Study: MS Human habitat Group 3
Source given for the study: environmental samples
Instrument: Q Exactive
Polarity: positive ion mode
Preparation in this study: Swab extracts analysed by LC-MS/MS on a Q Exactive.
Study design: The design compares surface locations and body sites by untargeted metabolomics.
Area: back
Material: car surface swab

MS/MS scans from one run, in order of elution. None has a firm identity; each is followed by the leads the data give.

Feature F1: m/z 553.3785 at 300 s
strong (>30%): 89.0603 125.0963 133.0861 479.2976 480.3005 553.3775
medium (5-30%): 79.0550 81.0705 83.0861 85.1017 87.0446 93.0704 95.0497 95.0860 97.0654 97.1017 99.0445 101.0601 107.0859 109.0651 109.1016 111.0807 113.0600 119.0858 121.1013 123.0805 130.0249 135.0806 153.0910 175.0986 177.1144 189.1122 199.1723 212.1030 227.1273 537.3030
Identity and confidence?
Small ions: 125.0963 C8H13O+, 123.0805 C8H11O+, 121.1013 C9H13+, 119.0858 C9H11+, 113.0600 C6H9O2+, 111.0807 C7H11O+, 109.1016 C8H13+, 109.0651 C7H9O+, 107.0859 C8H11+, 101.0601 C5H9O2+, 99.0445 C5H7O2+, 97.1017 C7H13+, 97.0654 C6H9O+, 95.0860 C7H11+, 95.0497 C6H7O+, 93.0704 C7H9+, 89.0603 C4H9O2+, 87.0446 C4H7O2+, 85.1017 C6H13+, 83.0861 C6H11+, 81.0705 C6H9+, 79.0550 C6H7+. Often a marker: 89.0603 (polyethylene glycol unit); isomers are possible.

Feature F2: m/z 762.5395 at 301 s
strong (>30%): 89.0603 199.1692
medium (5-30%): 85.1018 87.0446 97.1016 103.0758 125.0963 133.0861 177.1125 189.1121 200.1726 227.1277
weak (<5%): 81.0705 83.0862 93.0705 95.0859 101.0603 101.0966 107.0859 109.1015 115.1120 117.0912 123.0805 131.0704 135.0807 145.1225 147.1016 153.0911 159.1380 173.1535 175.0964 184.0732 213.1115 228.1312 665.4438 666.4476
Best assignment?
Small ions: 125.0963 C8H13O+, 103.0758 C5H11O2+, 97.1016 C7H13+, 89.0603 C4H9O2+, 87.0446 C4H7O2+, 85.1018 C6H13+. Often a marker: 89.0603 (polyethylene glycol unit); isomers are possible.

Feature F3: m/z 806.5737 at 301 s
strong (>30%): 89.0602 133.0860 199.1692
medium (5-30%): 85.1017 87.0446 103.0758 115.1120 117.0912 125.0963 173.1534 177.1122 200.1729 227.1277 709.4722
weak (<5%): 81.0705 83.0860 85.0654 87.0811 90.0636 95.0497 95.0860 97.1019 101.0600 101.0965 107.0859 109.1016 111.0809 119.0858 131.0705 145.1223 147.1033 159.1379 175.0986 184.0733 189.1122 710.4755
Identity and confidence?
Small ions: 125.0963 C8H13O+, 117.0912 C6H13O2+, 115.1120 C7H15O+, 103.0758 C5H11O2+, 89.0602 C4H9O2+, 87.0446 C4H7O2+, 85.1017 C6H13+. Often a marker: 89.0602 (polyethylene glycol unit); isomers are possible.

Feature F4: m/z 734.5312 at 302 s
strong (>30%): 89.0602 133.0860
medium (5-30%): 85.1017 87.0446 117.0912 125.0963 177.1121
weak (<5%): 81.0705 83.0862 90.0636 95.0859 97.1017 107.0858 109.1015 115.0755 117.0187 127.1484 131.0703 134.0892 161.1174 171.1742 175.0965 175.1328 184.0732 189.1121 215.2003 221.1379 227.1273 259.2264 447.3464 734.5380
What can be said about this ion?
Formula candidates: C39H77NO9P+ (94% of fragment height). Small ions: 125.0963 C8H13O+, 117.0912 C6H13O2+, 89.0602 C4H9O2+, 87.0446 C4H7O2+, 85.1017 C6H13+. Often a marker: 89.0602 (polyethylene glycol unit); isomers are possible.

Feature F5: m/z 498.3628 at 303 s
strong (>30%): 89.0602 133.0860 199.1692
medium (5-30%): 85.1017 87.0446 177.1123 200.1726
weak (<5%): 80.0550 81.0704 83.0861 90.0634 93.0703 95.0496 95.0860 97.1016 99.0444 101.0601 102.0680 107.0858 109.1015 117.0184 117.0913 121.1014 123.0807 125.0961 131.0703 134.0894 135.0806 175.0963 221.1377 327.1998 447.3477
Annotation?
Tentatively CCCCCCCCCC(=O)OCCOCCOCCOCCOCCOCCOCCO (C24H48O9, [M+NH4]+).
Fragment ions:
  m/z 85.1017 C6H13+
  m/z 87.0446 C4H7O2+
  m/z 89.0602 C4H9O2+
  m/z 95.0860 C7H11+
  m/z 199.1692 C12H23O2+
Possible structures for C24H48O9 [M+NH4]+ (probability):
  68% CCCCCCCCCC(=O)OCCOCCOCCOCCOCCOCCOCCO
  32% none of these

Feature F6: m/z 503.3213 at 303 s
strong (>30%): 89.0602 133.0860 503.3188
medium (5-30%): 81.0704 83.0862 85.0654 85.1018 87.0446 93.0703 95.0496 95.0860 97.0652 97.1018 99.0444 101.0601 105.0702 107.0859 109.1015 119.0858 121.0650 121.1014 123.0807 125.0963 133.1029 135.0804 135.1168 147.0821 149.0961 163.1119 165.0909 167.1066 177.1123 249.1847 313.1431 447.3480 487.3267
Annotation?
C24H48NaO9+; most likely C24H48O9 as [M+Na]+. No structure assigned. This ion alone may not settle the call.
Fragment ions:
  m/z 81.0704 C6H9+
  m/z 83.0862 C6H11+
  m/z 85.0654 C5H9O+
  m/z 85.1018 C6H13+
  m/z 87.0446 C4H7O2+
  m/z 89.0602 C4H9O2+
  m/z 93.0703 C7H9+
  m/z 95.0496 C6H7O+
  m/z 95.0860 C7H11+
  m/z 97.0652 C6H9O+
  m/z 97.1018 C7H13+
  m/z 99.0444 C5H7O2+
  m/z 101.0601 C5H9O2+
  m/z 105.0702 C8H9+
  m/z 107.0859 C8H11+
  m/z 109.1015 C8H13+
  m/z 119.0858 C9H11+
  m/z 121.0650 C8H9O+
  m/z 121.1014 C9H13+
  m/z 123.0807 C8H11O+
  m/z 125.0963 C8H13O+
  m/z 135.1168 C10H15+
  m/z 149.0961 C10H13O+
  m/z 163.1119 C11H15O+
  m/z 165.0909 C10H13O2+
  m/z 167.1066 C10H15O2+
  m/z 249.1847 C16H25O2+
  m/z 503.3188 C24H48NaO9+ precursor

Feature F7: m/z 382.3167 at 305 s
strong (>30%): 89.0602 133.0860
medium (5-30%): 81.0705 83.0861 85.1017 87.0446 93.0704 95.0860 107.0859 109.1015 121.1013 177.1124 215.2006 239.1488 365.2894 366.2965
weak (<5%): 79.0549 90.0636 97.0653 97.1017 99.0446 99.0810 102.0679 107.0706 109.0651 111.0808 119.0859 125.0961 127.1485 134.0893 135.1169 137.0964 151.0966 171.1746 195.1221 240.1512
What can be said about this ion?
Tentatively 3,6,9,12,15-Pentaoxatetracosan-1-ol, CCCCCCCCCOCCOCCOCCOCCOCCO or a related isomer (C19H40O6, [M+NH4]+). Class: Organooxygen compounds.
Fragment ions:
  m/z 81.0705 C6H9+
  m/z 83.0861 C6H11+
  m/z 85.1017 C6H13+
  m/z 87.0446 C4H7O2+
  m/z 89.0602 C4H9O2+
  m/z 93.0704 C7H9+
  m/z 95.0860 C7H11+
  m/z 107.0859 C8H11+
  m/z 109.1015 C8H13+
  m/z 121.1013 C9H13+
  m/z 239.1488 C10H23O6+ loss of C9H21N
  m/z 365.2894 C19H41O6+ loss of NH3
Possible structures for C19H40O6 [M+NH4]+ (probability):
  32% 3,6,9,12,15-Pentaoxatetracosan-1-ol, CCCCCCCCCOCCOCCOCCOCCOCCO
  68% none of these

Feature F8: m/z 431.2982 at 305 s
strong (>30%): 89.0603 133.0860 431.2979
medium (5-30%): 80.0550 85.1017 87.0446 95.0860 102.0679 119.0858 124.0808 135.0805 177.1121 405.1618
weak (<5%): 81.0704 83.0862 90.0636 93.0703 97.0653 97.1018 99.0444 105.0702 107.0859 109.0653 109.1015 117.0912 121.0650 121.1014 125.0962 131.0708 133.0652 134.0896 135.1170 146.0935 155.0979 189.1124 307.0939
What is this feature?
Ion formula probably C21H44NaO7+. This ion alone may not settle the call.
Fragment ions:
  m/z 81.0704 C6H9+
  m/z 85.1017 C6H13+
  m/z 87.0446 C4H7O2+
  m/z 89.0603 C4H9O2+
  m/z 93.0703 C7H9+
  m/z 95.0860 C7H11+
  m/z 107.0859 C8H11+
  m/z 109.1015 C8H13+
  m/z 119.0858 C9H11+
  m/z 121.0650 C8H9O+
  m/z 121.1014 C9H13+
  m/z 125.0962 C8H13O+
  m/z 133.0652 C9H9O+
  m/z 431.2979 C21H44NaO7+ precursor

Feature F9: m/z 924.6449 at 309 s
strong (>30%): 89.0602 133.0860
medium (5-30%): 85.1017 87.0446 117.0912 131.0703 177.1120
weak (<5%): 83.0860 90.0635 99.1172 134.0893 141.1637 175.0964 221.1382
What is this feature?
Tentatively CCCCCCCCCCOCCOCCOCCOCCOCCOCCOCCOCCOCCOCCOCCOCCOCCOCCOCCOCCOCCO or a related isomer (C44H90O18, [M+NH4]+).
Fragment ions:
  m/z 85.1017 C6H13+
  m/z 87.0446 C4H7O2+
  m/z 89.0602 C4H9O2+
  m/z 117.0912 C6H13O2+
  m/z 131.0703 C6H11O3+
  m/z 141.1637 C10H21+
Possible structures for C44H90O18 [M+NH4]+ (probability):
  41% CCCCCCCCCCOCCOCCOCCOCCOCCOCCOCCOCCOCCOCCOCCOCCOCCOCCOCCOCCOCCO
  59% none of these

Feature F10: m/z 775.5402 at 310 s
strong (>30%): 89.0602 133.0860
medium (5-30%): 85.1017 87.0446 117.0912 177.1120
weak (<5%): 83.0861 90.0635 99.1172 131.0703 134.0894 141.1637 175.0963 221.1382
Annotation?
Ion formula probably C38H79O15+. Class: Organooxygen compounds.
Fragment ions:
  m/z 85.1017 C6H13+
  m/z 87.0446 C4H7O2+
  m/z 89.0602 C4H9O2+
  m/z 117.0912 C6H13O2+
  m/z 131.0703 C6H11O3+

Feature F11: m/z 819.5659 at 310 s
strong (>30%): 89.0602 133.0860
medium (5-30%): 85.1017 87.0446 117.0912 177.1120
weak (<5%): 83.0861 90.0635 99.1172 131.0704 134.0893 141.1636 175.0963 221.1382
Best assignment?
Ion formula probably C40H83O16+. Class: Organooxygen compounds.
Fragment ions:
  m/z 85.1017 C6H13+
  m/z 87.0446 C4H7O2+
  m/z 89.0602 C4H9O2+
  m/z 117.0912 C6H13O2+
  m/z 131.0704 C6H11O3+

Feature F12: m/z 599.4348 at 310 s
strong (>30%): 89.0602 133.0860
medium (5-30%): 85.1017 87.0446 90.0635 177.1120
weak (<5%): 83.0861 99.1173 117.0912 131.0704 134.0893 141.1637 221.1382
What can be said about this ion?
Tentatively CCCCCCCCCCOCCOCCOCCOCCOCCOCCOCCOCCOCCOCCO or a related isomer (C30H62O11, [M+H]+).
Fragment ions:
  m/z 85.1017 C6H13+
  m/z 87.0446 C4H7O2+
  m/z 89.0602 C4H9O2+
  m/z 117.0912 C6H13O2+
Possible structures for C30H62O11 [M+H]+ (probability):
  58% CCCCCCCCCCOCCOCCOCCOCCOCCOCCOCCOCCOCCOCCO
  3% CCCCCCC(CCC)OCCOCCOCCOCCOCCOCCOCCOCCOCCOCCO
  39% none of these

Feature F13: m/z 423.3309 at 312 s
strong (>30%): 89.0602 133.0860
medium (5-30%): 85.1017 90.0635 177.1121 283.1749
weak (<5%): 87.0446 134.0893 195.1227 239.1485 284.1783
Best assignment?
Tentatively CCCCCCCCCCOCCOCCOCCOCCOCCOCCO or a related isomer (C22H46O7, [M+H]+). Class: Organooxygen compounds.
Fragment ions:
  m/z 85.1017 C6H13+
  m/z 89.0602 C4H9O2+
  m/z 283.1749 C12H27O7+ loss of C10H20
Possible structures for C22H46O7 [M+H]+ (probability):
  63% CCCCCCCCCCOCCOCCOCCOCCOCCOCCO
  5% CCCCCC(CCC)COCCOCCOCCOCCOCCOCCO
  32% none of these

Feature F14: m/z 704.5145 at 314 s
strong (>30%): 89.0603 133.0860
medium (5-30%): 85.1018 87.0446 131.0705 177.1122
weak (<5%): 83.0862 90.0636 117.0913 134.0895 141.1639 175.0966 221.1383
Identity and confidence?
Tentatively CCCCCCCCCCOCCOCCOCCOCCOCCOCCOCCOCCOCCOCCOCCOCCO or a related isomer (C34H70O13, [M+NH4]+). Class: Organooxygen compounds.
Fragment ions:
  m/z 85.1018 C6H13+
  m/z 87.0446 C4H7O2+
  m/z 89.0603 C4H9O2+
  m/z 117.0913 C6H13O2+
  m/z 131.0705 C6H11O3+
Possible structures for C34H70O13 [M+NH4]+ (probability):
  54% CCCCCCCCCCOCCOCCOCCOCCOCCOCCOCCOCCOCCOCCOCCOCCO
  46% none of these

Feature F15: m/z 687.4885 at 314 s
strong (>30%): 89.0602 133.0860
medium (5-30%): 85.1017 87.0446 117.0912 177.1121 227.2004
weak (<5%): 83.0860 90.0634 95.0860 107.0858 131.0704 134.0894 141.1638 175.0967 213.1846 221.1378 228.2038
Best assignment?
Tentatively CCCCCCCCCCOCCOCCOCCOCCOCCOCCOCCOCCOCCOCCOCCOCCO or a related isomer (C34H70O13, [M+H]+).
Fragment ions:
  m/z 85.1017 C6H13+
  m/z 87.0446 C4H7O2+
  m/z 89.0602 C4H9O2+
  m/z 117.0912 C6H13O2+
  m/z 213.1846 C13H25O2+
  m/z 227.2004 C14H27O2+
Possible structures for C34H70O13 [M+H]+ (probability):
  67% CCCCCCCCCCOCCOCCOCCOCCOCCOCCOCCOCCOCCOCCOCCOCCO
  33% none of these
